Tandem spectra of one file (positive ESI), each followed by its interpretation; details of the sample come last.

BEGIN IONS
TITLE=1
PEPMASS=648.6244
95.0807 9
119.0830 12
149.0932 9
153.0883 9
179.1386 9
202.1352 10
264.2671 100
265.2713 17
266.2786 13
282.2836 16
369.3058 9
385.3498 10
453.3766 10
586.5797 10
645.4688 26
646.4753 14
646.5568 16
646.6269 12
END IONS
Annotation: Composition C42H82NO3+; not identified further. A better scan would help confirm this. Elutes at 10.1 min.

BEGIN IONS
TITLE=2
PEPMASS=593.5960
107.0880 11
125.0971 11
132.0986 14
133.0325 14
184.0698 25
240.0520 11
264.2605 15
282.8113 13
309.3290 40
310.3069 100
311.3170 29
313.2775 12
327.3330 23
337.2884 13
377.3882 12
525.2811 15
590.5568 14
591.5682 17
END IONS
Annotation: Tentative composition C38H77N2O2+. Elutes at 10.2 min.

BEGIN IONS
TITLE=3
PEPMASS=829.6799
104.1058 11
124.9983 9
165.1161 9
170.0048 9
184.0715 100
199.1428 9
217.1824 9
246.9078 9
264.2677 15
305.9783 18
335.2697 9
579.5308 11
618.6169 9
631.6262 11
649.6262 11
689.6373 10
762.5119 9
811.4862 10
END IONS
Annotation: Tentatively the lipid SM 42:2;O3 (C47H93N2O7P, [M+H]+). Elutes at 10.2 min.
Annotated peaks: m/z 104.1058 C5H14NO+; m/z 199.1428 C10H19N2O2+; m/z 264.2677 C18H34N+; m/z 618.6169 C41H80NO2+

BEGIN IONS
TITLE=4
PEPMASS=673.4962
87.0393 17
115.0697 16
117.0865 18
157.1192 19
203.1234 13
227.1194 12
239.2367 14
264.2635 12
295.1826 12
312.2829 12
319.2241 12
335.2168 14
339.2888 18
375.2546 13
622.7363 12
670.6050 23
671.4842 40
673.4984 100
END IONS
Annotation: Tentative composition C39H70NaO7+. Another ion of the same compound would help confirm this. Elutes at 10.3 min.

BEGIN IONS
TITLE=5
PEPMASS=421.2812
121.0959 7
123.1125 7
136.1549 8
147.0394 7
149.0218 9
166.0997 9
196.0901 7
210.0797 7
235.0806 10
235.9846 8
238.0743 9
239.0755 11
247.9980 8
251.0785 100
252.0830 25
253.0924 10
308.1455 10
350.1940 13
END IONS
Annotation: Ion C27H37N2O2+, likely [M+H]+ of C27H36N2O2; structure open. A better scan would help confirm this. Elutes at 10.4 min.
Annotated peaks: m/z 121.0959 C4H13N2O2+; m/z 251.0785 C15H11N2O2+
Possible structures for C27H36N2O2 [M+H]+ (probability): 1-(2-ethylhexylamino)-4-(pentylamino)anthracene-9,10-dione, CCCCCNc1ccc(NCC(CC)CCCC)c2c1C(=O)c1ccccc1C2=O (0.27); CCCCC(CC)CNc1ccc(NCCC(C)C)c2c1C(=O)c1ccccc1C2=O (0.15); other (0.58)

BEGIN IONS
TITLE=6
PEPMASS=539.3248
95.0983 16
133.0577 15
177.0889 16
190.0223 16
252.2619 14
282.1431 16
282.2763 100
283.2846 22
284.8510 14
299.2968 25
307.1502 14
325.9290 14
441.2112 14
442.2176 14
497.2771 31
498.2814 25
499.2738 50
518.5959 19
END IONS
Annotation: Tentative composition C31H49NaO4P+. Another ion of the same compound would help confirm this. Much of the strong signal is not assigned to this ion. Elutes at 10.4 min.

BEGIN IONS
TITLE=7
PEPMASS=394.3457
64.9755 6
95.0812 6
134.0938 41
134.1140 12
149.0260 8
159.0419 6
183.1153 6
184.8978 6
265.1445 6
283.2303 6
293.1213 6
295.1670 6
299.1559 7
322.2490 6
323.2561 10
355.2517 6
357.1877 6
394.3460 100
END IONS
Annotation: Tentative composition C28H44N+. Elutes at 10.6 min.

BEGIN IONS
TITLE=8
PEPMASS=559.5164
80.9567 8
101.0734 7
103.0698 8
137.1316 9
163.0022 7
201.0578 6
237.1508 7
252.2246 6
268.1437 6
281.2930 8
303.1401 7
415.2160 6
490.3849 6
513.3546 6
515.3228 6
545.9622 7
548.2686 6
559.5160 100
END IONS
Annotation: Tentative composition C34H68N2NaO2+. Another ion of the same compound would help confirm this. Elutes at 10.7 min.

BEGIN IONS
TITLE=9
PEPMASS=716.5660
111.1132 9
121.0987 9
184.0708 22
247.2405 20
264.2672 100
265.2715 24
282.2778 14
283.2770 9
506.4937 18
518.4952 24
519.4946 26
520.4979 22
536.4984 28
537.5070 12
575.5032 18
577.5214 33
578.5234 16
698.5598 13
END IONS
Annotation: Ion C40H78NO9+, likely [M+H]+ of C40H77NO9; structure open. Class: Sphingolipids. Elutes at 10.7 min.
Annotated peaks: m/z 247.2405 C18H31+; m/z 264.2672 C18H34N+; m/z 282.2778 C18H36NO+; m/z 506.4937 C33H64NO2+; m/z 518.4952 C34H64NO2+; m/z 519.4946 C38H63+; m/z 536.4984 C34H66NO3+; m/z 575.5032 C37H67O4+; m/z 577.5214 C37H69O4+; m/z 698.5598 C40H76NO8+ loss of H2O

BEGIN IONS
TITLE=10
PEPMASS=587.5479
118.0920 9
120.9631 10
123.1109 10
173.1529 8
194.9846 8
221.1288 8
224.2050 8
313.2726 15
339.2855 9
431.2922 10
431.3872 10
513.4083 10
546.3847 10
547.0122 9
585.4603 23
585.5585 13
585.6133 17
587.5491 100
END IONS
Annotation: Tentative composition C36H72N2NaO2+. Another ion of the same compound would help confirm this. Elutes at 10.7 min.

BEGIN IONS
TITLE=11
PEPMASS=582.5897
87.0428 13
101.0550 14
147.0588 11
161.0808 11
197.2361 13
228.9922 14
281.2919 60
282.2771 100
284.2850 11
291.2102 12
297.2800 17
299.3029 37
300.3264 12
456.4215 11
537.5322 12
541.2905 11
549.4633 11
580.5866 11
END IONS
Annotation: Tentative composition C36H76N3O2+. Another ion of the same compound would help confirm this. Elutes at 10.8 min.
Annotated peaks: m/z 87.0428 C4H7O2+; m/z 281.2919 C18H37N2+; m/z 282.2771 C18H36NO+; m/z 297.2800 C19H37O2+; m/z 299.3029 C18H39N2O+; m/z 300.3264 C19H42NO+; m/z 537.5322 C34H69N2O2+ loss of C2H7N

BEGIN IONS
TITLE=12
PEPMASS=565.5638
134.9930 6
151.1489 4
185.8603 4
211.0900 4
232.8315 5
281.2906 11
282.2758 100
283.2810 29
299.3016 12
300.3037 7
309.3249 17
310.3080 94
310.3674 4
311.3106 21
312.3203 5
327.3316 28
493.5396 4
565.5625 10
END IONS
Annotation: [M+H]+ of C36H72N2O2; probably N-[2-(hexadecanoylamino)ethyl]octadecanamide, CCCCCCCCCCCCCCCCCC(=O)NCCNC(=O)CCCCCCCCCCCCCCC or a near isomer. Class: Fatty Acyls. A better scan would help confirm this. Elutes at 10.9 min.
Annotated peaks: m/z 151.1489 C11H19+; m/z 282.2758 C18H36NO+; m/z 309.3249 C20H41N2+; m/z 310.3080 C20H40NO+; m/z 493.5396 C33H69N2+ loss of C3H4O2; m/z 565.5625 C36H73N2O2+ precursor
Possible structures for C36H72N2O2 [M+H]+ (probability): N-[2-(hexadecanoylamino)ethyl]octadecanamide, CCCCCCCCCCCCCCCCCC(=O)NCCNC(=O)CCCCCCCCCCCCCCC (0.73); other (0.27)

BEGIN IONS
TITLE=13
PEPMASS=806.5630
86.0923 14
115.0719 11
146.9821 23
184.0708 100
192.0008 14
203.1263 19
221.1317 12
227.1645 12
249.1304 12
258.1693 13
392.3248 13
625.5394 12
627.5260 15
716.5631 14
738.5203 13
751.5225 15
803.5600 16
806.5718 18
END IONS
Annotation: Ion C46H81NO8P+, likely [M+H]+ of C46H80NO8P; structure open. A better scan would help confirm this. Elutes at 11.0 min.
Annotated peaks: m/z 203.1263 C10H19O4+; m/z 221.1317 C17H17+; m/z 227.1645 C13H23O3+; m/z 258.1693 C13H24NO4+; m/z 392.3248 C21H47NO3P+; m/z 738.5203 C45H73NO5P+ loss of CH8O3; m/z 751.5225 C43H76O8P+ loss of C3H5N; m/z 806.5718 C46H81NO8P+ precursor

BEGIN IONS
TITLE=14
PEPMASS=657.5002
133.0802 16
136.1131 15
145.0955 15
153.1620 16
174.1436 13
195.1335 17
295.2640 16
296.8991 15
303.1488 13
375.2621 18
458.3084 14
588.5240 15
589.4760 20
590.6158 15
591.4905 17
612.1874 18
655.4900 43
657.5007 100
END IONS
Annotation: Fragments with one fitting formula: 153.1620 C11H21+, 145.0955 C6H13N2O2+. No confident formula. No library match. Elutes at 11.2 min.

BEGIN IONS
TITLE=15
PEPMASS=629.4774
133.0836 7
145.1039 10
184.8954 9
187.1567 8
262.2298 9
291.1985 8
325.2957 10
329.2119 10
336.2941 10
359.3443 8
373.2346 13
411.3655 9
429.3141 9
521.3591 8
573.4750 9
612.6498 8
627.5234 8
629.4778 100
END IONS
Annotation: Tentative composition C37H66NaO6+. Another ion of the same compound would help confirm this. Elutes at 11.3 min.

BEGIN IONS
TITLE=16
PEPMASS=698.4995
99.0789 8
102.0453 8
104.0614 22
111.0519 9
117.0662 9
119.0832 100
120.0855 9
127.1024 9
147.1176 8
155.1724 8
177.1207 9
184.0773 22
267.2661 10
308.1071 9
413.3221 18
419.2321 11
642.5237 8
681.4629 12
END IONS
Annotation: Tentative composition C42H68NO7+. Much of the strong signal is not assigned to this ion. Elutes at 11.3 min.

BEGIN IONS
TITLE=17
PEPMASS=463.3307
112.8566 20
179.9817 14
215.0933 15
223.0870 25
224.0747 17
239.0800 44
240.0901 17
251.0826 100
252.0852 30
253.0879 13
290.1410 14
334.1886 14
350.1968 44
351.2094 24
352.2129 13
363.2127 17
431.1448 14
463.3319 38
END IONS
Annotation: Tentative composition C30H43N2O2+. Elutes at 11.3 min.
Annotated peaks: m/z 223.0870 C14H11N2O+; m/z 239.0800 C14H11N2O2+; m/z 463.3319 C30H43N2O2+ precursor

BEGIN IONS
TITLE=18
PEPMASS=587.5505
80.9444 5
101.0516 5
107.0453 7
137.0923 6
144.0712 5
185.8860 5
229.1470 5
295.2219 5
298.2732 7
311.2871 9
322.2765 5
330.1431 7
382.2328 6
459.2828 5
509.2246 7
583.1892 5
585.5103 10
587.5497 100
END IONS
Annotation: Composition C36H72N2NaO2+; not identified further. Another ion of the same compound would help confirm this. Elutes at 11.3 min.

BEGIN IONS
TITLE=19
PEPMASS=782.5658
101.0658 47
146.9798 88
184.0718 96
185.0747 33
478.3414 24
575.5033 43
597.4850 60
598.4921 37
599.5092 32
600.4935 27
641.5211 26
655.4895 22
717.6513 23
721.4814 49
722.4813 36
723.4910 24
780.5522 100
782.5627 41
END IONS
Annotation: Tentative composition C44H81NO8P+. Elutes at 11.3 min.

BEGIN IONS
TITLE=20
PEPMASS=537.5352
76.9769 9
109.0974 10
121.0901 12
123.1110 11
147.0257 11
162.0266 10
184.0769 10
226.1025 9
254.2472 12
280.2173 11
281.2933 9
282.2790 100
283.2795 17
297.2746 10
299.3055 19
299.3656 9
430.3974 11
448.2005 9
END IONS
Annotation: Tentative composition C34H69N2O2+. Elutes at 11.3 min.
Annotated peaks: m/z 254.2472 C16H32NO+; m/z 281.2933 C18H37N2+; m/z 282.2790 C18H36NO+; m/z 299.3055 C18H39N2O+
Possible structures for C34H68N2O2 [M+H]+ (probability): N-[2-(hexadecanoylamino)ethyl]hexadecanamide, CCCCCCCCCCCCCCCC(=O)NCCNC(=O)CCCCCCCCCCCCCCC (0.20); 2-hexyl-N-[2-(2-hexyldecanoylamino)ethyl]decanamide, CCCCCCCCC(CCCCCC)C(=O)NCCNC(=O)C(CCCCCC)CCCCCCCC (0.03); other (0.77)

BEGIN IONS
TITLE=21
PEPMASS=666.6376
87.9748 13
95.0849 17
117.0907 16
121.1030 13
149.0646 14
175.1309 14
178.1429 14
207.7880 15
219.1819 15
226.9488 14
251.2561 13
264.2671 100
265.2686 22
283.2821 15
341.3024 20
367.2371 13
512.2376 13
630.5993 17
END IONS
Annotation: Tentative composition C42H84NO4+. Elutes at 11.3 min.

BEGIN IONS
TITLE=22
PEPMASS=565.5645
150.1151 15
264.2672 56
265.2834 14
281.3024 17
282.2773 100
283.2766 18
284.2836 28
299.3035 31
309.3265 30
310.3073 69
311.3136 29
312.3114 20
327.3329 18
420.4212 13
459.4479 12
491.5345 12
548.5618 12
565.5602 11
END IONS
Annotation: [M+H]+ of C36H72N2O2; a weak lead is N-[2-(hexadecanoylamino)ethyl]octadecanamide, CCCCCCCCCCCCCCCCCC(=O)NCCNC(=O)CCCCCCCCCCCCCCC or something close to it. A better scan would help confirm this. Elutes at 11.5 min.
Annotated peaks: m/z 264.2672 C18H34N+; m/z 282.2773 C18H36NO+; m/z 299.3035 C18H39N2O+; m/z 309.3265 C20H41N2+; m/z 310.3073 C20H40NO+; m/z 420.4212 C28H54NO+; m/z 565.5602 C36H73N2O2+ precursor
Possible structures for C36H72N2O2 [M+H]+ (probability): N-[2-(hexadecanoylamino)ethyl]octadecanamide, CCCCCCCCCCCCCCCCCC(=O)NCCNC(=O)CCCCCCCCCCCCCCC (0.69); other (0.31)

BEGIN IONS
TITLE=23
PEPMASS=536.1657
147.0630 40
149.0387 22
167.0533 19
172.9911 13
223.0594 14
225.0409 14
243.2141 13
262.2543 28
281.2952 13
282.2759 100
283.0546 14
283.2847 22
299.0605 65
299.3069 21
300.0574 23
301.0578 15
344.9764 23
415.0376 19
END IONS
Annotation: Likely siloxane background ion. A better scan would help confirm this. Elutes at 11.5 min.

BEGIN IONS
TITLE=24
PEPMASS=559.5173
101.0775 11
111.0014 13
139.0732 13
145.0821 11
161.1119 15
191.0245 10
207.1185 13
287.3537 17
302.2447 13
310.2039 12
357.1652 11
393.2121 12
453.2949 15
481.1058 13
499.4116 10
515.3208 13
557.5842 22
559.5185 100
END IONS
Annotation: Tentative composition C34H68N2NaO2+. Another ion of the same compound would help confirm this. Elutes at 11.5 min.

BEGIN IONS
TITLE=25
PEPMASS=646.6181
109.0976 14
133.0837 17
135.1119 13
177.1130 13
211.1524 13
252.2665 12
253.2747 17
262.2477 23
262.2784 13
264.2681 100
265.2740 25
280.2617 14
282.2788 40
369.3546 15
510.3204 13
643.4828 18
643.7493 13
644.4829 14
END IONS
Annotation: Tentative composition C42H80NO3+. A better scan would help confirm this. Much of the strong signal is not assigned to this ion. Elutes at 11.6 min.

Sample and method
Study organism: Homo sapiens
Mass spectrometer: maXis
Preparation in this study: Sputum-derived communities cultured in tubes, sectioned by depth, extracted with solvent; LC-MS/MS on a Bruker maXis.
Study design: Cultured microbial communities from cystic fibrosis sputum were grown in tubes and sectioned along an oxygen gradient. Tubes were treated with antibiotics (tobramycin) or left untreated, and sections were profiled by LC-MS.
This injection: material: sputum culture section
Title: 3D WinCF Tubes
